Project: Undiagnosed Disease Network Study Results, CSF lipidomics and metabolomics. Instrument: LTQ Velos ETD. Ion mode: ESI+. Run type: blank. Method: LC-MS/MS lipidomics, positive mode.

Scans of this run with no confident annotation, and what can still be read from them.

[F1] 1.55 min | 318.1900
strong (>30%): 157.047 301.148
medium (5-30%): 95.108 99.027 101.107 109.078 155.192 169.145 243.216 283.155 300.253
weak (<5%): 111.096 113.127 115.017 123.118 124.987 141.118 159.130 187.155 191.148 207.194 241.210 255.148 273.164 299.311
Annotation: Ion formula C15H28NO6+; adduct and structure open. This scan alone may not settle the call. Some main peaks are unassigned, so the spectrum may be mixed.

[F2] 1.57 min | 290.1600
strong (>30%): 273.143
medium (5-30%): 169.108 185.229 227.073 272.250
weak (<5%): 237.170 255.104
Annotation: Ion formula C13H24NO6+; adduct and structure open. This scan alone may not settle the call. Some main peaks are unassigned, so the spectrum may be mixed.

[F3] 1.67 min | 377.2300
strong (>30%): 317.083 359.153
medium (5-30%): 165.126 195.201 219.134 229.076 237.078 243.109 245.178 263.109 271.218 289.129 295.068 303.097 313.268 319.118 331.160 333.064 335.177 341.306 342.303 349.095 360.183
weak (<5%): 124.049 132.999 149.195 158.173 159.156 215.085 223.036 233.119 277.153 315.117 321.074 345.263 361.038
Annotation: Ion formula probably C20H34NaO5+. This scan alone may not settle the call. Some main peaks are unassigned, so the spectrum may be mixed.

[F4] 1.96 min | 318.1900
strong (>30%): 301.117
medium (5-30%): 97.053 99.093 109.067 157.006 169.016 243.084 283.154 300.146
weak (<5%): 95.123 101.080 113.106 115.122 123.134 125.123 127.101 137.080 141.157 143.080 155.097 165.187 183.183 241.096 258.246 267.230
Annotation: Ion formula C15H28NO6+; adduct and structure open. This scan alone may not settle the call. Some main peaks are unassigned, so the spectrum may be mixed.

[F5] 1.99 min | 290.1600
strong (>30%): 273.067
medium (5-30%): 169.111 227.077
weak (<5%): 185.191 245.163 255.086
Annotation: Ion formula C13H24NO6+; adduct and structure open. This scan alone may not settle the call. Some main peaks are unassigned, so the spectrum may be mixed.

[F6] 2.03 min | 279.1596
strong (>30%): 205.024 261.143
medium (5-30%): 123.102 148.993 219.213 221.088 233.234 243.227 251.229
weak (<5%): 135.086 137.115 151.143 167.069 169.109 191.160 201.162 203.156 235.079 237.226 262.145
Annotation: Ion formula C16H23O4+; adduct and structure open. This scan alone may not settle the call. Some main peaks are unassigned, so the spectrum may be mixed.

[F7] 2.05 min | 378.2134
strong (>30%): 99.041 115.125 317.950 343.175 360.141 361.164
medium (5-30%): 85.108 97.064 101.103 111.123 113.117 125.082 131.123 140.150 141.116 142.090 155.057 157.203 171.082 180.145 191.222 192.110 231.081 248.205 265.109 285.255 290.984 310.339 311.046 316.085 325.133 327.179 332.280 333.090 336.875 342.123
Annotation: Ion formula probably C17H32NO8+. This scan alone may not settle the call. Some main peaks are unassigned, so the spectrum may be mixed.

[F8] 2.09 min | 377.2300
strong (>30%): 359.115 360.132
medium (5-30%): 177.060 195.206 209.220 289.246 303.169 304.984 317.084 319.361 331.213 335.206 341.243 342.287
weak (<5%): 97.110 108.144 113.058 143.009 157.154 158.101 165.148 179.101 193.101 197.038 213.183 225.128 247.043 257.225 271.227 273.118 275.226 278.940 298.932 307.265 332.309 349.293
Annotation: Ion formula probably C20H34NaO5+. This scan alone may not settle the call. Some main peaks are unassigned, so the spectrum may be mixed.
